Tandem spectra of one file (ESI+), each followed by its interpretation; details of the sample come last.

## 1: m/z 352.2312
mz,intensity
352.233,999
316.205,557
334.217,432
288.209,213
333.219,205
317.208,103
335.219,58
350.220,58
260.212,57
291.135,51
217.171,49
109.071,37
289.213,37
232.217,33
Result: Formula candidates: C23H30NO2+ 0.52. If right, neutral C23H29NO2, [M+H]+. If C23H30NO2+: fragments: 334.217 C23H28NO+, 316.205 C23H26N+. Observed at 260 s.

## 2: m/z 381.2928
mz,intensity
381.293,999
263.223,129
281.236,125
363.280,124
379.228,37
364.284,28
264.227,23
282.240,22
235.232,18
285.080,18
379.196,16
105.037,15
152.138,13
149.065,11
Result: Losses from the precursor: H2O to 363.280, C6H10O4 to 235.232. Observed at 260 s.

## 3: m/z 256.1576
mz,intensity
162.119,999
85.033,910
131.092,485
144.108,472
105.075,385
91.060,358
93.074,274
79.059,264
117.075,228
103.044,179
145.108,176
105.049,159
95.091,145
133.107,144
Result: Tentative composition C13H22NO4+. Much of the strong signal is not assigned to this ion. Observed at 263 s.

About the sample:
Sample origin: Homo sapiens
Acquired on: maXis
Preparation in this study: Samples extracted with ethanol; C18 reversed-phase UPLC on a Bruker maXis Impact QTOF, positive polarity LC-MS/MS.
Method: C18 RP-UPLC maXis Impact positive mode
Clinical group: healthy late preterm infant
Material: feces
